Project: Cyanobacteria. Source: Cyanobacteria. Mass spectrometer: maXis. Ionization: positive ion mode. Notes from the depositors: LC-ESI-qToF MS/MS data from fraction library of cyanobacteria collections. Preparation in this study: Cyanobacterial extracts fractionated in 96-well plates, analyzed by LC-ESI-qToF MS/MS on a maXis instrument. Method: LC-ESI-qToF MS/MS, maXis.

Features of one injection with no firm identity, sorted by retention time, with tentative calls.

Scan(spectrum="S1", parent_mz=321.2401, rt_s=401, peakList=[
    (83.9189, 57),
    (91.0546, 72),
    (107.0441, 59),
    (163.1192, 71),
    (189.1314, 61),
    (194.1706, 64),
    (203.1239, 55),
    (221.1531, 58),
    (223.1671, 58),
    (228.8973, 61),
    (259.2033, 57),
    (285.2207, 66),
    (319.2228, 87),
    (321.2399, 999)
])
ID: Ion formula probably C20H33O3+. A better scan would help confirm this.

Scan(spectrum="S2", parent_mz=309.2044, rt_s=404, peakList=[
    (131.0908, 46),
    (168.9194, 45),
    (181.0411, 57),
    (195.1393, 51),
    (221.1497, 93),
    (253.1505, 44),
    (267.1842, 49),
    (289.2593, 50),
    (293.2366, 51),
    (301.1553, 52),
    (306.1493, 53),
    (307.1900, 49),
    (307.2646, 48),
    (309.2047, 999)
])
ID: Ion formula probably C16H30NaO4+. A better scan would help confirm this.

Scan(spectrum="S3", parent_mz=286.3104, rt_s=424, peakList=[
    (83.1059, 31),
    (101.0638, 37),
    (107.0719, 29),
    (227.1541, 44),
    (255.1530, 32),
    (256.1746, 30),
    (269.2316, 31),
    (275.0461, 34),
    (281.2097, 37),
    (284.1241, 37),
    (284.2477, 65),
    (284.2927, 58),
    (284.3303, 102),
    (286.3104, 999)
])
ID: Ion formula probably C18H40NO+. A better scan would help confirm this.

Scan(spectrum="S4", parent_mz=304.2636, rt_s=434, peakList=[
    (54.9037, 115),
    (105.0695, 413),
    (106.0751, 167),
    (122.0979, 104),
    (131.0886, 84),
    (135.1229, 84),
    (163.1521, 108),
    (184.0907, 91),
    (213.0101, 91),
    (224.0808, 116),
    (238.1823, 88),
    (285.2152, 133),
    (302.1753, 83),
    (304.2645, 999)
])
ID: Ion formula probably C20H34NO+. A better scan would help confirm this.

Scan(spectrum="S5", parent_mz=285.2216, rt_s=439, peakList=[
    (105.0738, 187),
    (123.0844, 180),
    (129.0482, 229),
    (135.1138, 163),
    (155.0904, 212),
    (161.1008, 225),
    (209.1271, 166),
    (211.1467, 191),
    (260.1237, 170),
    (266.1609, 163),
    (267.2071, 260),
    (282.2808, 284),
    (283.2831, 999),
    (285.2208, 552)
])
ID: Ion formula probably C20H29O+. A better scan would help confirm this. Much of the strong signal is not assigned to this ion.

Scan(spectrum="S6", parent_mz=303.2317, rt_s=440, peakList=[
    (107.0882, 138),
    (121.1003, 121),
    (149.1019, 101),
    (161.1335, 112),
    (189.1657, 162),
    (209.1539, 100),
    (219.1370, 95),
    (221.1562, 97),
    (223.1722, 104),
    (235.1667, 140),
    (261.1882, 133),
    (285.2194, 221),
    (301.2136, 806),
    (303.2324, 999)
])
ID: The ion is C20H31O2+.

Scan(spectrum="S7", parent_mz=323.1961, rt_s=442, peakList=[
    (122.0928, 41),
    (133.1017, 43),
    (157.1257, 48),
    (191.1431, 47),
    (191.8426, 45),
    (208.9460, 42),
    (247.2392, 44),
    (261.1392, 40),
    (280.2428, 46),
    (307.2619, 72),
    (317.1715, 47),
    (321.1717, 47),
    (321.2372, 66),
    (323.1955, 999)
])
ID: Ion formula probably C20H28NaO2+. This ion alone may not settle the call.

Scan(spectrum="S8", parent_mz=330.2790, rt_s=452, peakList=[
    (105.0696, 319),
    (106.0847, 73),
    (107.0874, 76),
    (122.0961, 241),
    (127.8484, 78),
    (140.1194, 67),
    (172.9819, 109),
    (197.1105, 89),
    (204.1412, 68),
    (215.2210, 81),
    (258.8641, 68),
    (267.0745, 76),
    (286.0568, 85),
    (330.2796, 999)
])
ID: Ion formula probably C22H36NO+. A better scan would help confirm this.

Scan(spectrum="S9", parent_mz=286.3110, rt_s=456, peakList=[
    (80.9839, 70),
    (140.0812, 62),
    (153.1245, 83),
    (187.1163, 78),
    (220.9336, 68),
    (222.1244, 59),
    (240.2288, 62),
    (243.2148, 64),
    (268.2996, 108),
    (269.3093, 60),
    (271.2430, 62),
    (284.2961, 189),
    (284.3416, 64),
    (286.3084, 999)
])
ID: Ion formula probably C18H40NO+.

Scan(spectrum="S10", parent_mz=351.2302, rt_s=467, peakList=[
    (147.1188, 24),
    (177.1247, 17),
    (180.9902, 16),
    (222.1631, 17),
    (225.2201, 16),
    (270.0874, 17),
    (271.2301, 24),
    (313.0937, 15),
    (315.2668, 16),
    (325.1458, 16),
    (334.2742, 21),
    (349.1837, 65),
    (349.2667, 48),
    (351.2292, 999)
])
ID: The ion is C22H32NaO2+. This ion alone may not settle the call.

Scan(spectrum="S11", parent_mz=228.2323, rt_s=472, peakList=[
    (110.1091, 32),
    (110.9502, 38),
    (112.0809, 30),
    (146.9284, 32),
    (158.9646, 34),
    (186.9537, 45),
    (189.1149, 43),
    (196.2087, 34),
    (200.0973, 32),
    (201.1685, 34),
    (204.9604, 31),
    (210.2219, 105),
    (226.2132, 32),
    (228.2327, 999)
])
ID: Ion formula probably C14H30NO+.

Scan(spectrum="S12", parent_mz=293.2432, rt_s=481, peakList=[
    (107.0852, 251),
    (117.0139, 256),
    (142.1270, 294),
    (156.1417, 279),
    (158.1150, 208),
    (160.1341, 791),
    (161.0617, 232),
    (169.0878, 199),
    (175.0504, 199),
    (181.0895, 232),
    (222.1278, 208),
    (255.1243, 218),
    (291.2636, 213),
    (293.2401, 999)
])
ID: Tentatively Edetol, CC(O)CN(CCN(CC(C)O)CC(C)O)CC(C)O (C14H32N2O4, [M+H]+). Much of the strong signal is not assigned to this ion.

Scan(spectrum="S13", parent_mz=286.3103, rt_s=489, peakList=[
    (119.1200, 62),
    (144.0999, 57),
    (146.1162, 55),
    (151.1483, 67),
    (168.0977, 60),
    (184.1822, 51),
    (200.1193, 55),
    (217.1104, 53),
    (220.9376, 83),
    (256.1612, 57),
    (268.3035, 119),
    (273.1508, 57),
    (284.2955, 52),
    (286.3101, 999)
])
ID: Ion formula probably C18H40NO+. A better scan would help confirm this.

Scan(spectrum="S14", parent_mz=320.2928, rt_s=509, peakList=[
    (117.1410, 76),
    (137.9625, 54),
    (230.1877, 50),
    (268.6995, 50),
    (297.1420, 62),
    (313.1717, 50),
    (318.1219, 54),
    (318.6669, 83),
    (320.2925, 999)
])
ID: Ion formula probably C19H39NNaO+. This ion alone may not settle the call.

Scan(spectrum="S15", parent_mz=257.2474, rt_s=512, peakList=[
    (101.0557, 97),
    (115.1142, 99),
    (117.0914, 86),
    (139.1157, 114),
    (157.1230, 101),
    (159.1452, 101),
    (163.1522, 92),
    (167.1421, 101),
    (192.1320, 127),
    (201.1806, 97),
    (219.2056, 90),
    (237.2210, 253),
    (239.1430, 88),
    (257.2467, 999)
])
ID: The ion is C16H33O2+.

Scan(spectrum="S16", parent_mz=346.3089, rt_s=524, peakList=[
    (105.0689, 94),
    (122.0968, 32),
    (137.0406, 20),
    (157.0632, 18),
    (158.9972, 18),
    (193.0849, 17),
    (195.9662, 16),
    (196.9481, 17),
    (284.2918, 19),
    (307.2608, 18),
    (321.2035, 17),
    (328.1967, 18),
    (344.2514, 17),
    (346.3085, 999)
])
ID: [M+H]+ of C23H39NO; probably N-(2-phenylethyl)pentadecanamide, CCCCCCCCCCCCCCC(=O)NCCc1ccccc1 or a near isomer.

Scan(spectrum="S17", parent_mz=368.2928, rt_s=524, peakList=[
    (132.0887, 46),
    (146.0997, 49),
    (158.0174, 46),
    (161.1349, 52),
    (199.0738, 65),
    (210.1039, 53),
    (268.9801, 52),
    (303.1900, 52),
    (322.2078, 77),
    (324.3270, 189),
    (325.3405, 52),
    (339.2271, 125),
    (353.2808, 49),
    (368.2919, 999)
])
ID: Ion formula probably C23H39NNaO+. This ion alone may not settle the call.

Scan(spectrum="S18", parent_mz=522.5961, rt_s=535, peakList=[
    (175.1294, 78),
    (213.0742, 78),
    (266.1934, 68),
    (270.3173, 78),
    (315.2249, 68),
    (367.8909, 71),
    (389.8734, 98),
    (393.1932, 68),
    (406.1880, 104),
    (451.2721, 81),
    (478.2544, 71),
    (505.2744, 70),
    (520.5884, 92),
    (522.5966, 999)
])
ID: Ion formula probably C36H76N+.

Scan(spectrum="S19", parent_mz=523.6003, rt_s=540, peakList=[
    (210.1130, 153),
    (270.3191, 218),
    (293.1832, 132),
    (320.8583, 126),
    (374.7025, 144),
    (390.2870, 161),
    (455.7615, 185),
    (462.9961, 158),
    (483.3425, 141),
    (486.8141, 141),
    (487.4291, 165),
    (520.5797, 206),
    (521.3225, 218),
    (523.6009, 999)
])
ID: Ion formula probably C36H76N+. What was isolated is the M+1 isotope of that ion.

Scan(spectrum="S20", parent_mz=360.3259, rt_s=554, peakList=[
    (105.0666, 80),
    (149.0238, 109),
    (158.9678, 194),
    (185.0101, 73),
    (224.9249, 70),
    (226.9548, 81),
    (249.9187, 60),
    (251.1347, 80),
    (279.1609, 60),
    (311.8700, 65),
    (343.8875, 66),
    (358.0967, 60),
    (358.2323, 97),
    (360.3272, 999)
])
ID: Ion formula probably C24H42NO+. A better scan would help confirm this.

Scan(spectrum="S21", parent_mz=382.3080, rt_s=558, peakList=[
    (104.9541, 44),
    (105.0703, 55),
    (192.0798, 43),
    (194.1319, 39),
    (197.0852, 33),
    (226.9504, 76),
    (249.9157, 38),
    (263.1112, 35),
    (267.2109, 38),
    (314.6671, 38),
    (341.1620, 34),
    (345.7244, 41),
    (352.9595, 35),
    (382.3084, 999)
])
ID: Ion formula probably C24H41NNaO+. This ion alone may not settle the call.

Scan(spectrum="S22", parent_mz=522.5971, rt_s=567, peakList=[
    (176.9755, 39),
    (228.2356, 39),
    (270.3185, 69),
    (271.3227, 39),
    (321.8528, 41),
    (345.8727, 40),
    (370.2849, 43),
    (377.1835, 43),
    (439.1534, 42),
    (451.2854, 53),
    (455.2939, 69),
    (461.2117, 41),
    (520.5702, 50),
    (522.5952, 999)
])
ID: Ion formula probably C36H76N+. A better scan would help confirm this.

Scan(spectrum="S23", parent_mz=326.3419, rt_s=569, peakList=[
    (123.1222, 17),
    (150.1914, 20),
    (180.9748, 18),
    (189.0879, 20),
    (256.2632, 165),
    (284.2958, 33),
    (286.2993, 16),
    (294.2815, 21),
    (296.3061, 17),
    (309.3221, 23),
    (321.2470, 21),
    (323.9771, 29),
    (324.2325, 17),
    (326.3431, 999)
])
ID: [M+H]+ of C21H43NO; a weak lead is amylamine-C16:0, CCCCCCCCCCCCCCCC(=O)NCCCCC or something close to it. A better scan would help confirm this.
Possible structures for C21H43NO [M+H]+ (probability): 0.13 amylamine-C16:0, CCCCCCCCCCCCCCCC(=O)NCCCCC; 0.06 N-dodecylnonanamide, CCCCCCCCCCCCNC(=O)CCCCCCCC; 0.81 not listed
Fragment ions: 326.3431 = C21H44NO+ precursor; 284.2958 = C18H38NO+ (C3H6 lost); 256.2632 = C16H34NO+ (C5H10 lost)

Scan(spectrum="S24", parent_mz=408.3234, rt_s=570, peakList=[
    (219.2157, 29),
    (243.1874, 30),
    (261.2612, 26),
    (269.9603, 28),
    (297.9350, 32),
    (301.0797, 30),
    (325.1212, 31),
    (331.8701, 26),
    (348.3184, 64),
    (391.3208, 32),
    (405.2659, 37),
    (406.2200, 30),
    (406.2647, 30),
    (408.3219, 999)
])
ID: Ion formula probably C26H43NNaO+. This ion alone may not settle the call.

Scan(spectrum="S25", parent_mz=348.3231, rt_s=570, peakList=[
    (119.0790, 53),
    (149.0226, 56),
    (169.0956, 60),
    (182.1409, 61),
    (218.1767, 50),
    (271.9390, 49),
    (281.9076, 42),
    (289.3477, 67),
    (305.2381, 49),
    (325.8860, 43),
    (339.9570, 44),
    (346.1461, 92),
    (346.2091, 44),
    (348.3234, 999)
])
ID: Ion formula probably C21H43NNaO+. This ion alone may not settle the call.

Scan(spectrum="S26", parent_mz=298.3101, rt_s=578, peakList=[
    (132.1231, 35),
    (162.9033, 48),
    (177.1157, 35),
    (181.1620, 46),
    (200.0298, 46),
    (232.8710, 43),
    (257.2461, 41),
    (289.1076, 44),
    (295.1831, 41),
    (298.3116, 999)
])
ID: Ion formula probably C19H40NO+.

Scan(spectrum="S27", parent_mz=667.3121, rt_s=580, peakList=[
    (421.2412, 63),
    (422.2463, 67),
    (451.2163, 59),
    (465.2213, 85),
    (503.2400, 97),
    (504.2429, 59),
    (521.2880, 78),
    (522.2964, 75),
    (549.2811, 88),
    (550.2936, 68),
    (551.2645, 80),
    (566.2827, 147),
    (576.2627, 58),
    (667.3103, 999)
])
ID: C38H43N4O7+; most likely C38H42N4O7 as [M+H]+. No structure assigned. A better scan would help confirm this.
Possible structures for C38H42N4O7 [M+H]+ (probability): 0.32 C=Cc1c(C)c2cc3nc(c4c5nc(cc6[nH]c(cc1[nH]2)c(C)c6CC)C(C)=C5C(=O)OC4(O)C(=O)OCC)C(CCC(=O)OCC)C3C; 0.04 COC(=O)CCC1=C(C)C2=NC1=CC1=NC(=Cc3[nH]c(c(=C(C)O)c3C)=CC3=NC(=C2)C(CCC(=O)OC)=C3C)C(C)=C1CCC(=O)OC; 0.03 CCOC(=O)CC(O)=c1c(C)c2[nH]c1=CC1=NC(=CC3=NC(=CC4=NC(=C2)C(C)=C4CCC(=O)OC)C(CCC(=O)OC)=C3C)C(C)=C1C; 0.61 not listed
Fragment ions: 667.3103 = C38H43N4O7+ precursor; 551.2645 = C33H35N4O4+

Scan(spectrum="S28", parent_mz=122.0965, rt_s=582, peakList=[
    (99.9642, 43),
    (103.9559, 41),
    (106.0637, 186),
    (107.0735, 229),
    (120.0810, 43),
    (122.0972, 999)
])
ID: [M+H]+ of C8H11N; a weak lead is N,N-Dimethylaniline, CN(C)c1ccccc1 or something close to it. Class: Pyridines and derivatives.
Possible structures for C8H11N [M+H]+ (probability): 0.29 N,N-Dimethylaniline, CN(C)c1ccccc1; 0.05 2,4,6-Trimethylpyridine, Cc1cc(C)nc(C)c1; 0.66 not listed
Fragment ions: 122.0972 = C8H12N+ precursor; 106.0637 = C7H8N+ (CH4 lost)

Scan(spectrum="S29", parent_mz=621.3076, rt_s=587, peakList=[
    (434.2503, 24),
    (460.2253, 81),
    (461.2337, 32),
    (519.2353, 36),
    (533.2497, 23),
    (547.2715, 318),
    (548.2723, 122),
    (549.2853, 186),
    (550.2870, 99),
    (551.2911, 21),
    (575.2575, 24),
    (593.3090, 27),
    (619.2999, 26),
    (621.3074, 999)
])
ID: Ion formula probably C37H41N4O5+.
Fragment ions: 621.3074 = C37H41N4O5+ precursor; 593.3090 = C36H41N4O4+ (CO lost); 575.2575 = C36H35N2O5+ (CH6N2 lost); 549.2853 = C34H37N4O3+ (C3H4O2 lost); 547.2715 = C34H35N4O3+ (C3H6O2 lost); 533.2497 = C33H33N4O3+ (C4H8O2 lost); 519.2353 = C32H31N4O3+; 434.2503 = C31H32NO+
